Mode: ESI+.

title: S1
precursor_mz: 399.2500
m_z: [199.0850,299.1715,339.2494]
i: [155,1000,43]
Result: Composition C18H40O7P+; not identified further. This scan alone may not settle the call. Some main peaks are unassigned, so the spectrum may be mixed. Elutes at 6.4 min.

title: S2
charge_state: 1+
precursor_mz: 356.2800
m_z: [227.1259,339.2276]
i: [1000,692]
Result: Best ion formula, uncertain: C20H38NO4+. This scan alone may not settle the call. Elutes at 6.4 min.

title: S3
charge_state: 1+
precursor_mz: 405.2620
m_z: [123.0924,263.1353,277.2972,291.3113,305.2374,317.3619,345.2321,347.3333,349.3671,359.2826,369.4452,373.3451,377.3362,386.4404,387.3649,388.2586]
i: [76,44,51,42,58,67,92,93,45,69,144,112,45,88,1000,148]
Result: Best ion formula, uncertain: C22H38NaO5+. This ion alone may not settle the call. Elutes at 6.4 min.

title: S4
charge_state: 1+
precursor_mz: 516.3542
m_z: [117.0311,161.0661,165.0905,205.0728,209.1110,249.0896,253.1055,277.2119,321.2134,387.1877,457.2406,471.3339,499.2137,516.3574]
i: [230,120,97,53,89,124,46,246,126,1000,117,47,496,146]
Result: Composition C27H50NO8+; not identified further. This scan alone may not settle the call. Elutes at 6.4 min.

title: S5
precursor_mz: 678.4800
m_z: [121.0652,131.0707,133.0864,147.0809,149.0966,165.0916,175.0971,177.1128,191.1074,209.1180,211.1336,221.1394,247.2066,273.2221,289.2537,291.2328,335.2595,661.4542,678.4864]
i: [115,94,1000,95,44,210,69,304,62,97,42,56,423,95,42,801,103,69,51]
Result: Tentatively CCCCCCCCCc1ccc(OCCOCCOCCOCCOCCOCCOCCOCCOCCOCCO)cc1 or a related isomer (C35H64O11, [M+NH4]+). Estimated probability 0.53. Elutes at 6.5 min.
Peaks:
121.0652 C8H9O+
131.0707 C6H11O3+
133.0864 C6H13O3+
147.0809 C10H11O+
149.0966 C10H13O+
165.0916 C10H13O2+
175.0971 C8H15O4+
177.1128 C8H17O4+
191.1074 C12H15O2+
209.1180 C12H17O3+
211.1336 C12H19O3+
221.1394 C10H21O5+
247.2066 C17H27O+
273.2221 C19H29O+
289.2537 C20H33O+
291.2328 C19H31O2+
335.2595 C21H35O3+
661.4542 C35H65O11+ loss of NH3
678.4864 C35H68NO11+ precursor
Ranked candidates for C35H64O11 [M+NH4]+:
CCCCCCCCCc1ccc(OCCOCCOCCOCCOCCOCCOCCOCCOCCOCCO)cc1, p=0.34
CC(C)CC(C)CC(C)c1ccc(OCCOCCOCCOCCOCCOCCOCCOCCOCCOCCO)cc1, p=0.06
CCC(C)CCC(CC)c1ccc(OCCOCCOCCOCCOCCOCCOCCOCCOCCOCCO)cc1, p=0.06
CCCCCCC(C)(C)c1ccc(OCCOCCOCCOCCOCCOCCOCCOCCOCCOCCO)cc1, p=0.04
CC(C)CCCCCCc1ccc(OCCOCCOCCOCCOCCOCCOCCOCCOCCOCCO)cc1, p=0.03
not listed, p=0.47

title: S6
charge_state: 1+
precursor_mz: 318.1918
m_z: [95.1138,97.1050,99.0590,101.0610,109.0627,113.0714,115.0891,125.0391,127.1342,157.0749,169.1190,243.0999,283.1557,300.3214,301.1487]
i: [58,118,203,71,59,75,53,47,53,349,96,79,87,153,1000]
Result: Composition C15H28NO6+; not identified further. This scan alone may not settle the call. Some main peaks are unassigned, so the spectrum may be mixed. Elutes at 6.5 min.

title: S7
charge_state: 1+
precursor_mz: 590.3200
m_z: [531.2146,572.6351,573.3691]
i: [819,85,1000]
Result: Best ion formula, uncertain: C30H50NNaO7P+. This scan alone may not settle the call. Some main peaks are unassigned, so the spectrum may be mixed. Elutes at 6.5 min.

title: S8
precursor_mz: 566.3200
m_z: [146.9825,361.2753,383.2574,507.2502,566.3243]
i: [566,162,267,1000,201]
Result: Probably LPC 20:4, C28H50NO7P, as [M+Na]+. Estimated probability 0.89. Elutes at 6.6 min.
Peaks:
146.9825 C2H5NaO4P+
361.2753 C23H37O3+
507.2502 C25H41NaO7P+ loss of C3H9N
566.3243 C28H50NNaO7P+ precursor

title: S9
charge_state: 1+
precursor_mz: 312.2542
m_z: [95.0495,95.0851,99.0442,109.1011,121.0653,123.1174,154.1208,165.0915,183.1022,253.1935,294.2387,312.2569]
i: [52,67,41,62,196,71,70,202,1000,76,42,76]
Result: [M+NH4]+ of C18H30O3, probably NP-40, CC(C)(C)CC(C)(C)c1ccc(OCCOCCO)cc1. Estimated probability 0.73. Elutes at 6.6 min.
Peaks:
95.0495 C6H7O+
95.0851 C7H11+
99.0442 C5H7O2+
109.1011 C8H13+
121.0653 C8H9O+ loss of C10H25NO2
123.1174 C9H15+ loss of C9H19NO3
165.0915 C10H13O2+ loss of C8H21NO
183.1022 C10H15O3+ loss of C8H19N
312.2569 C18H34NO3+ precursor
Ranked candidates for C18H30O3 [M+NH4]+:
NP-40, CC(C)(C)CC(C)(C)c1ccc(OCCOCCO)cc1, p=0.73
not listed, p=0.27

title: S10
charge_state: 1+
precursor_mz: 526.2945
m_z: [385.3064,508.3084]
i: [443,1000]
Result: Best ion formula, uncertain: C30H36N7O2+. This scan alone may not settle the call. Some main peaks are unassigned, so the spectrum may be mixed. Elutes at 6.7 min.

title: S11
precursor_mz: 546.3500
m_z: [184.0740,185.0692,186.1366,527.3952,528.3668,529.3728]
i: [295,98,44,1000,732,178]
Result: Best ion formula, uncertain: C28H51NO7P+. What was isolated is the M+2 isotope of that ion. Elutes at 6.8 min.

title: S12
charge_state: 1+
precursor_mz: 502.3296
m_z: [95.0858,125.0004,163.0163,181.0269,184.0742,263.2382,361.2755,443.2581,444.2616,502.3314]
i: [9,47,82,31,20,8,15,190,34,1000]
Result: Probably LPC O-18:4, C26H48NO6P, as [M+H]+. Estimated probability 0.87. Elutes at 6.9 min.
Peaks:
95.0858 C7H11+
125.0004 C2H6O4P+
163.0163 C5H8O4P+
181.0269 C5H10O5P+
184.0742 C5H15NO4P+
263.2382 C18H31O+
361.2755 C23H37O3+ loss of C3H12NO3P
443.2581 C23H40O6P+ loss of C3H9N
502.3314 C26H49NO6P+ precursor

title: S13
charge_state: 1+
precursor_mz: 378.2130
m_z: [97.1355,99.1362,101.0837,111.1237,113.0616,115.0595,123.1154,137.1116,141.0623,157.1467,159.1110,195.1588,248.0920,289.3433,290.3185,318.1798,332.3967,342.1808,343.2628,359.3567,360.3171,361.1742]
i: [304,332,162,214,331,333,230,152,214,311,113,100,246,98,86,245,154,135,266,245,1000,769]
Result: Best ion formula, uncertain: C17H32NO8+. This scan alone may not settle the call. Elutes at 7.0 min.

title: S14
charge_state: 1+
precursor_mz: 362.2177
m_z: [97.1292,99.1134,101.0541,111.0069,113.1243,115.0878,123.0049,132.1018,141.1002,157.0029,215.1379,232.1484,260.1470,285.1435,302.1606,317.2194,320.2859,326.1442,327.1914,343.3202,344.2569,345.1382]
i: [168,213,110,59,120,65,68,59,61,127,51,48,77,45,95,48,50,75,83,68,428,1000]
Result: Composition C17H32NO7+; not identified further. This scan alone may not settle the call. Elutes at 7.1 min.

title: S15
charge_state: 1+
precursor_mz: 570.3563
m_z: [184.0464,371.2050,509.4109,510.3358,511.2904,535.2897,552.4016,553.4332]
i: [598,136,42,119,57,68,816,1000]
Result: Best ion formula, uncertain: C30H53NO7P+. Some main peaks are unassigned, so the spectrum may be mixed. Elutes at 7.2 min.

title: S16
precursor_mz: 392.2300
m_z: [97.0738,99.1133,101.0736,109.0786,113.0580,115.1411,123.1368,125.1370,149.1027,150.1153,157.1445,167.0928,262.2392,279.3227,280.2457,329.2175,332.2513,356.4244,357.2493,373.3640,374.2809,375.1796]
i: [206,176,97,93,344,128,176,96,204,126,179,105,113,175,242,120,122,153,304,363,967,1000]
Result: Best ion formula, uncertain: C18H34NO8+. This scan alone may not settle the call. Elutes at 7.2 min.

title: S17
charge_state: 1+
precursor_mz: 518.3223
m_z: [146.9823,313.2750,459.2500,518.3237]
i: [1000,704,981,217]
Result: Tentatively the lipid LPC 16:0 (C24H50NO7P, [M+Na]+). Estimated probability 0.64. Elutes at 7.2 min.
Peaks:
146.9823 C2H5NaO4P+
313.2750 C19H37O3+
459.2500 C21H41NaO7P+ loss of C3H9N
518.3237 C24H50NNaO7P+ precursor

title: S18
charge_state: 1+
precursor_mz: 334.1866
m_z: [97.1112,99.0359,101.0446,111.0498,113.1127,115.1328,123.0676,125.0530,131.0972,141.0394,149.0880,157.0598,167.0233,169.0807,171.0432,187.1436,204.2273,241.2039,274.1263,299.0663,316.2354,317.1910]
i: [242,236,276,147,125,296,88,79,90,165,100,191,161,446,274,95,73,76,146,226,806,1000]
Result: Composition C15H28NO7+; not identified further. This scan alone may not settle the call. Elutes at 7.3 min.

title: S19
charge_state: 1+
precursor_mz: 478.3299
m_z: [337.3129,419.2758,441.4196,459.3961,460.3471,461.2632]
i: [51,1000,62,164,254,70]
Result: Composition C24H49NO6P+; not identified further. This scan alone may not settle the call. Elutes at 7.3 min.

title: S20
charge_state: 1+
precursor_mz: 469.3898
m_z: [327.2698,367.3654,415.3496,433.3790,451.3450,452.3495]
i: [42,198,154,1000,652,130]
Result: Best ion formula, uncertain: C28H53O5+. This scan alone may not settle the call. Some main peaks are unassigned, so the spectrum may be mixed. Elutes at 7.3 min.

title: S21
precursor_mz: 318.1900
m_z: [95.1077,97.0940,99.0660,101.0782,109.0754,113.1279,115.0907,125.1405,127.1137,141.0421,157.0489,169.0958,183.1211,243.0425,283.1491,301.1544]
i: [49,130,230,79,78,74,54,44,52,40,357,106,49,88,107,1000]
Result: Composition C15H28NO6+; not identified further. This scan alone may not settle the call. Elutes at 7.4 min.

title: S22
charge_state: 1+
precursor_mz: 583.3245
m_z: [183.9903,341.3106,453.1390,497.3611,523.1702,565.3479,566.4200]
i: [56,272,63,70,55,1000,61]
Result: Best ion formula, uncertain: C32H48NaO8+. This scan alone may not settle the call. Some main peaks are unassigned, so the spectrum may be mixed. Elutes at 7.5 min.

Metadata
Source: Homo sapiens
MS platform: LTQ Velos ETD
Method: LC-MS/MS lipidomics positive mode
Clinical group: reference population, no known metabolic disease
Material: blood plasma
Title: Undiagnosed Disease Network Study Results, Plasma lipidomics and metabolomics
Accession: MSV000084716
